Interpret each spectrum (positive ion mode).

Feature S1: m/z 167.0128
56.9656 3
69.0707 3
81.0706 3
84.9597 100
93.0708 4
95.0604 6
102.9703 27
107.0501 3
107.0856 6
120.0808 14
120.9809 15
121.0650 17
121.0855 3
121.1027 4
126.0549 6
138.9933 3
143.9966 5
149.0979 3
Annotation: Probably not a sample metabolite as such: calcium adduct ion, CaC5H7N2O2+. This scan alone may not settle the call. It comes off at 178 s.

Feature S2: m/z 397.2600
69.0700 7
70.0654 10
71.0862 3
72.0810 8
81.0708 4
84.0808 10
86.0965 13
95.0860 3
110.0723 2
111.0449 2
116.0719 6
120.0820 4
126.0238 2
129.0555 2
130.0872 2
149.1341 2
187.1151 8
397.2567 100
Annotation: Small ions: 130.0872 C6H12NO2+, 129.0555 C6H9O3+, 120.0820 C8H10N+, 116.0719 C5H10NO2+, 111.0449 C6H7O2+, 95.0860 C7H11+, 86.0965 C5H12N+, 84.0808 C5H10N+, 81.0708 C6H9+, 72.0810 C4H10N+, 71.0862 C5H11+, 70.0654 C4H8N+, 69.0700 C5H9+. Often a marker: 120.0820 (phenylalanine immonium), 86.0965 (leucine or isoleucine immonium), 84.0808 (lysine or pipecolate immonium); isomers are possible. It comes off at 179 s.

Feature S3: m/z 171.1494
55.0547 13 C4H7+ (loss of C5H12N2O)
67.0550 5 C5H7+ (loss of C4H12N2O)
72.0446 56 C3H6NO+ (loss of C6H13N)
81.0706 5 C6H9+ (loss of C3H10N2O)
83.0857 18 C6H11+ (loss of C3H8N2O)
88.9533 5
89.0709 89 C3H9N2O+ (loss of C6H10)
97.1023 5 C7H13+ (loss of C2H6N2O)
109.1025 6
111.0451 4
122.0194 21
125.9613 7
126.0926 5 C7H12NO+ (loss of C2H7N)
130.9667 8
132.0037 7
148.9771 22
150.0142 37
171.1491 100 C9H19N2O+ precursor
Annotation: Tentatively 3-Cyclohexyl-1,1-dimethylurea, CN(C)C(=O)NC1CCCCC1 (C9H18N2O, [M+H]+). It comes off at 180 s.
Possible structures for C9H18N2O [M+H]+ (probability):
- 3-Cyclohexyl-1,1-dimethylurea, CN(C)C(=O)NC1CCCCC1: 0.61
- not listed: 0.39

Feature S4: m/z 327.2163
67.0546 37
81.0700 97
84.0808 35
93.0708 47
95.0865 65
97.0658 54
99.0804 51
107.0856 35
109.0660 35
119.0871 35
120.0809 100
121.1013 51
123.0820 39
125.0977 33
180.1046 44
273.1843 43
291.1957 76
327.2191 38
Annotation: Neutral losses: 2 H2O to 291.1957, 3 H2O to 273.1843. Small ions: 121.1013 C9H13+, 120.0809 C8H10N+, 109.0660 C7H9O+, 107.0856 C8H11+, 97.0658 C6H9O+, 95.0865 C7H11+, 93.0708 C7H9+, 84.0808 C5H10N+, 81.0700 C6H9+, 67.0546 C5H7+. Often a marker: 120.0809 (phenylalanine immonium), 84.0808 (lysine or pipecolate immonium); isomers are possible. It comes off at 183 s.

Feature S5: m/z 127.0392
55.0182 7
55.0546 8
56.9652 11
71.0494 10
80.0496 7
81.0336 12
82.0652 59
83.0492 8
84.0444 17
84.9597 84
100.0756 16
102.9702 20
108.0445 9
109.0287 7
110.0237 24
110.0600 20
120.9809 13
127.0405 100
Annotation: Best ion formula, uncertain: C6H7O3+. This scan alone may not settle the call. Much of the strong signal is not assigned to this ion. It comes off at 187 s.

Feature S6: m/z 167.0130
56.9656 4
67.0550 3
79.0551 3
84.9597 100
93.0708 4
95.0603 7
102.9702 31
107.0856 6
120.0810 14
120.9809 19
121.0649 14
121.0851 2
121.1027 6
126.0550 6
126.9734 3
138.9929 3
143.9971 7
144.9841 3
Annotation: Probably not a sample metabolite as such: calcium adduct ion, CaC5H7N2O2+. This scan alone may not settle the call. It comes off at 188 s.

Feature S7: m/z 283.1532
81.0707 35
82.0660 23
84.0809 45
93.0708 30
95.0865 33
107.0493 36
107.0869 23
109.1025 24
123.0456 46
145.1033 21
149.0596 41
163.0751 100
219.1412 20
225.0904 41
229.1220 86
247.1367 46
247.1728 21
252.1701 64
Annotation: Neutral losses: 3 H2O to 229.1220. Small ions: 95.0865 C7H11+, 93.0708 C7H9+, 84.0809 C5H10N+, 82.0660 C5H8N+, 81.0707 C6H9+. Often a marker: 84.0809 (lysine or pipecolate immonium); isomers are possible. It comes off at 190 s.

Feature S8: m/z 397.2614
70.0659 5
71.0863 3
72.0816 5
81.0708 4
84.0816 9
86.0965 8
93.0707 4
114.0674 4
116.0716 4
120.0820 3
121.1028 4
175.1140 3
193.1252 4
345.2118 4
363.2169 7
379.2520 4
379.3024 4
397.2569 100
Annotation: Neutral losses: H2O to 379.2520. Small ions: 120.0820 C8H10N+, 116.0716 C5H10NO2+, 93.0707 C7H9+, 86.0965 C5H12N+, 84.0816 C5H10N+, 81.0708 C6H9+, 72.0816 C4H10N+, 71.0863 C5H11+, 70.0659 C4H8N+. Often a marker: 120.0820 (phenylalanine immonium), 86.0965 (leucine or isoleucine immonium), 84.0816 (lysine or pipecolate immonium); isomers are possible. It comes off at 190 s.

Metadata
Organism: Mus musculus
Instrument: Q-Exactive
Preparation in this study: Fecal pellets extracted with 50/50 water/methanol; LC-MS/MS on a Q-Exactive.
Run details: latitude and longitude as deposited: 32.84 N, 117.26 W; dose: 4 weeks; material: feces; cage: 12; treatment: room air control; setting: On counter; genotype: LDLR knockout; medium: high-fat diet; extract: 50/50 water/methanol; time: collection 1
Dataset: Mouse Fecal Metabolites
MassIVE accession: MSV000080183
